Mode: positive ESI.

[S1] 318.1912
95.0863	167	C7H11+
106.0656	323
107.0863	172	C8H11+
109.1019	238	C8H13+
111.1174	575	C8H15+
113.0604	244	C6H9O2+
125.0966	999	C8H13O+
150.0552	187	C8H8NO2+
208.8833	278
213.1488	255	C12H21O3+
226.1045	182
226.8936	328
234.9233	336
234.9608	188
235.8817	200
236.8787	436
254.8898	676
276.8982	217
Annotation: Ion formula probably C15H28NO6+. The call may need more than this one scan. (p = 0.76) The spectrum may be mixed. Retention 30.3 min. CE 30.

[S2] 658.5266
57.0708	999	C4H9+
58.0743	39
99.1174	77	C7H15+
103.8715	41
106.0656	51
127.1127	58	C8H15O+
133.1159	34
225.1027	46
254.8216	39
497.3839	393	C29H53O6+
498.3923	66
559.3080	51
Annotation: Tentatively CCCCC(CC)C(=O)OCC(COC(=O)C(CC)CCCC)(COC(=O)C(CC)CCCC)COC(=O)C(CC)CCCC or a related isomer (C37H68O8, [M+NH4]+). (p = 0.51). Retention 31.1 min. CE 30.
Structure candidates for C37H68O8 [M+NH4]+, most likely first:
- CCCCC(CC)C(=O)OCC(COC(=O)C(CC)CCCC)(COC(=O)C(CC)CCCC)COC(=O)C(CC)CCCC 43%
- CCCC(CCC)C(=O)OCC(COC(=O)C(CCC)CCC)(COC(=O)C(CCC)CCC)COC(=O)C(CCC)CCC 13%
- CC(C)C(C(=O)OCC(COC(=O)C(C(C)C)C(C)C)(COC(=O)C(C(C)C)C(C)C)COC(=O)C(C(C)C)C(C)C)C(C)C 5%
- [3-octanoyloxy-2,2-bis(octanoyloxymethyl)propyl] octanoate, CCCCCCCC(=O)OCC(COC(=O)CCCCCCC)(COC(=O)CCCCCCC)COC(=O)CCCCCCC 4%
- none of these 35%

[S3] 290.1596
69.0708	561	C5H9+
70.0739	268
79.0130	52
97.8727	62
101.0601	90	C5H9O2+
111.0444	65	C6H7O2+
111.1174	999	C8H15+
112.1207	725
112.9247	63
113.1245	232
127.0759	141	C7H11O2+
139.1609	78
140.0281	64
167.1076	162	C10H15O2+
169.0859	458	C9H13O3+
185.1170	117	C10H17O3+
227.1291	102	C12H19O4+ loss of CH5NO2
255.1209	98
Annotation: Ion formula probably C13H24NO6+. (p = 0.64). Retention 31.4 min. CE 30.

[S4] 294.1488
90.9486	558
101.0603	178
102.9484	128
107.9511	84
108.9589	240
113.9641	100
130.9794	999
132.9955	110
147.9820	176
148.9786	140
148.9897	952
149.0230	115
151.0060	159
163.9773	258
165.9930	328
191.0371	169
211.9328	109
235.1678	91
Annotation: Likely iron adduct ion: FeC12H30O4+. (p = 0.76). Retention 31.4 min. CE 30.

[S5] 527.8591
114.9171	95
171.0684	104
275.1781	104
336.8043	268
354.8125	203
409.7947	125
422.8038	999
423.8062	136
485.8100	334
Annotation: Reads as inorganic or metal-containing ion. (p = 0.80). Retention 31.4 min. CE 30.

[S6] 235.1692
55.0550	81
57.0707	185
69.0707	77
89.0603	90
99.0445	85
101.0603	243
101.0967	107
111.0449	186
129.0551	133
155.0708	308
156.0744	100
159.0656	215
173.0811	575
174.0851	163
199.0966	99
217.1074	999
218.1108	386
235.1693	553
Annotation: Ion formula probably C15H23O2+. The call may need more than this one scan. Much of the strong signal is not assigned to this ion. Retention 31.2 min. CE 30.

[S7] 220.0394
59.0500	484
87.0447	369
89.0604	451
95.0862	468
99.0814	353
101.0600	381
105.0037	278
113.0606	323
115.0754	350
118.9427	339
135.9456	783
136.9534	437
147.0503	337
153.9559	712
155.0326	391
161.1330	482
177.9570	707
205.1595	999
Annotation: Likely iron adduct ion: FeC7H16O4+. (p = 0.72). Retention 30.9 min. CE 30.

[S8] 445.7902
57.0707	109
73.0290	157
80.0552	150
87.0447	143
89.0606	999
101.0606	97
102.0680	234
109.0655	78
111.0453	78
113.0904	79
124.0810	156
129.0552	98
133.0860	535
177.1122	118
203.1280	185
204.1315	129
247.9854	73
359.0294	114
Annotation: No confident formula. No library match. The spectrum may be mixed. Retention 31.2 min. CE 30.

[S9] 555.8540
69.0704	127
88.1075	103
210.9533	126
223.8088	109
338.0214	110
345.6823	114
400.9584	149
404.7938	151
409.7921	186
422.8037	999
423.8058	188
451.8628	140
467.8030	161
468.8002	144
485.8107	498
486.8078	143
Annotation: Reads as inorganic or metal-containing ion. (p = 0.65). Retention 31.0 min. CE 30.

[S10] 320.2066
59.0499	31
69.0708	242	C5H9+
109.1019	33
111.1175	999	C8H15+
112.1207	90
129.1279	209	C8H17O+
149.0238	73	C8H5O3+
199.1695	132	C12H23O2+
Annotation: Likely formula C15H26O6 ([M+NH4]+, ion C15H30NO6+). (p = 0.78) The spectrum may be mixed. Retention 30.6 min. CE 30.

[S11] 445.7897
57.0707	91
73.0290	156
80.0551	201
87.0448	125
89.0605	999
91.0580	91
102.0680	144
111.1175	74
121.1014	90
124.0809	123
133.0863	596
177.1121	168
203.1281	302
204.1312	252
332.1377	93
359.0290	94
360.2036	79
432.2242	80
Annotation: No confident formula. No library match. The spectrum may be mixed. Retention 30.2 min. CE 30.

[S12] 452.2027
57.0343	260	C3H5O+
75.0450	409	C3H7O2+
93.0554	999	C3H9O3+
106.0658	80	C7H8N+
132.0445	308	C8H6NO+
150.0553	143	C8H8NO2+
225.1032	117	C14H13N2O+
269.0923	94
289.8316	126
300.8242	282
308.9014	101
338.8037	655
339.8022	85
343.1287	156
356.8148	242
380.8501	87
417.1651	135
418.1683	101
Annotation: Likely formula C21H26N2O8 ([M+NH4]+, ion C21H30N3O8+). This scan alone may not settle the call. (p = 0.88). Retention 31.4 min. CE 30.
Structure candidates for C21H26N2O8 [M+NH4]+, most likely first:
- O=C(Nc1ccc(Cc2ccc(NC(=O)OCC(O)CO)cc2)cc1)OCC(O)CO (in silico) 17%
- O=C(Nc1ccc(Cc2ccc(NC(=O)OC(CO)CO)cc2)cc1)OC(CO)CO 5%
- none of these 78%

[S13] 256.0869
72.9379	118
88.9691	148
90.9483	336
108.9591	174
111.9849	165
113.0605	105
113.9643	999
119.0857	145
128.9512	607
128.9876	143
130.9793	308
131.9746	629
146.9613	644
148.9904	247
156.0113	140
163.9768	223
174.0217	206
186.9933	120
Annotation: Likely iron adduct ion: FeC10H20N2O2+. (p = 0.95). Retention 30.9 min. CE 30.

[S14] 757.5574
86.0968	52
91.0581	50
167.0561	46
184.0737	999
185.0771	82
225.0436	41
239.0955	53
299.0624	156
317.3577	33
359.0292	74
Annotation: Likely the lipid PC 34:3 (C42H78NO8P, [M+H]+). What was isolated is the M+1 isotope of that ion. (p = 0.88) The spectrum may be mixed. Retention 31.3 min. CE 30.

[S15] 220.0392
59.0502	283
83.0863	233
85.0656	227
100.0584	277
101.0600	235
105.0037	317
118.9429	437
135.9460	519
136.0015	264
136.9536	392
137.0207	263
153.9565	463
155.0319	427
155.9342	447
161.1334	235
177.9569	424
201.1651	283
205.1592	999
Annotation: No confident formula. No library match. Retention 30.5 min. CE 30.

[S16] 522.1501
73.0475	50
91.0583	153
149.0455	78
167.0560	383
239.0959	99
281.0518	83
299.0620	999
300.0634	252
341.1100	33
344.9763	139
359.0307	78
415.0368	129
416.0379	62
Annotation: Reads as siloxane background ion. (p = 0.95). Retention 31.2 min. CE 30.

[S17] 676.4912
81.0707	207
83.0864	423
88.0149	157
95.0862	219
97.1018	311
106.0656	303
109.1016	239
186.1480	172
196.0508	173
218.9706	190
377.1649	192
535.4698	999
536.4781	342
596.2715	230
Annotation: The ion is C36H71NO8P+. Retention 31.4 min. CE 30.

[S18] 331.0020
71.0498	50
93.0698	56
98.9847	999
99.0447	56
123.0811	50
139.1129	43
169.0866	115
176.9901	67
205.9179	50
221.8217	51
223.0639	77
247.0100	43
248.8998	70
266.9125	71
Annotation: No confident formula. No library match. Retention 31.8 min. CE 30.

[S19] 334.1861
68.8962	310
71.0499	335	C4H7O+
97.0652	891	C6H9O+
101.0602	999	C5H9O2+
108.9056	291
109.0661	388
111.0452	531	C6H7O2+
111.1174	446	C8H15+
113.0600	870	C6H9O2+
131.0707	506	C6H11O3+
133.0860	393	C6H13O3+
138.0168	293
149.0240	736	C8H5O3+
169.0864	626	C9H13O3+
171.0660	377	C8H11O4+
232.9250	506
250.9332	444
311.8902	346
Annotation: Ion formula probably C15H28NO7+. The call may need more than this one scan. (p = 0.82). Retention 31.2 min. CE 30.

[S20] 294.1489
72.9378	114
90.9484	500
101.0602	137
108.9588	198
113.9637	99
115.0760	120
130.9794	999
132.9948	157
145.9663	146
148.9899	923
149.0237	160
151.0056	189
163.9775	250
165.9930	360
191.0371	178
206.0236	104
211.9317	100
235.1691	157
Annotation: Likely iron adduct ion: FeC12H30O4+. (p = 0.83). Retention 30.6 min. CE 30.

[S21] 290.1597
69.0708	656	C5H9+
70.0741	438
77.9744	85
97.0651	111	C6H9O+
97.1019	139	C7H13+
101.0601	129	C5H9O2+
103.0870	90
109.0653	111	C7H9O+
111.1174	999	C8H15+
112.1208	820
113.1241	200
121.1020	103	C9H13+
127.0753	208	C7H11O2+
167.1076	100	C10H15O2+
169.0864	435	C9H13O3+
224.9292	127
227.1285	201	C12H19O4+ loss of CH5NO2
237.1118	128
Annotation: Ion formula probably C13H24NO6+. (p = 0.64). Retention 31.8 min. CE 30.

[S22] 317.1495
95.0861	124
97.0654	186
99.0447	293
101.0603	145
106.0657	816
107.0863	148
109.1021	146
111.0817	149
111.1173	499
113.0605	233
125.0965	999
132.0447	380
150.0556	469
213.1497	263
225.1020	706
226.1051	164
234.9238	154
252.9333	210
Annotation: No confident formula. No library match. Retention 30.9 min. CE 30.

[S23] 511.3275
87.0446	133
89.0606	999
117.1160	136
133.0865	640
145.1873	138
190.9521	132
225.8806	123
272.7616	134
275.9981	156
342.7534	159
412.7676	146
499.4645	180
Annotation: No confident formula. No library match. Retention 31.4 min. CE 30.

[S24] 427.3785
54.9857	163
57.0707	387	C4H9+
101.0602	603	C5H9O2+
111.0447	257	C6H7O2+
129.0549	266	C6H9O3+
139.1123	260	C9H15O+
203.1282	999	C10H19O4+
239.9871	206
Annotation: Likely formula C26H50O4 ([M+H]+, ion C26H51O4+). (p = 0.99). Retention 31.2 min. CE 30.
Structure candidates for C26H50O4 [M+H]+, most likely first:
- Dioctyl sebacate, CCCCCCCCOC(=O)CCCCCCCCC(=O)OCCCCCCCC 9%
- bis (2ethylhexyl) sebacate, CCCCC(CC)COC(=O)CCCCCCCCC(=O)OCC(CC)CCCC 9%
- bis(6-methylheptyl) decanedioate, CC(C)CCCCCOC(=O)CCCCCCCCC(=O)OCCCCCC(C)C 5%
- bis(8-methylnonyl) hexanedioate, CC(C)CCCCCCCOC(=O)CCCCC(=O)OCCCCCCCC(C)C 3%
- none of these 74%

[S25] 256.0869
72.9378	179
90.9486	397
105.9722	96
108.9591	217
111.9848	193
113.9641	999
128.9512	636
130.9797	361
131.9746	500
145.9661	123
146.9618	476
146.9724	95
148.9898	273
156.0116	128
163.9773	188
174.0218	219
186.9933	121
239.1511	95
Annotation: Likely iron adduct ion: FeC10H20N2O2+. (p = 0.95). Retention 31.5 min. CE 30.

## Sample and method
Species named by the depositors: Reticulitermes speratus
Instrument: Q Exactive
Run details: isolate: QF_MT552; organism: Reticulitermes speratus; tissue: Queen food
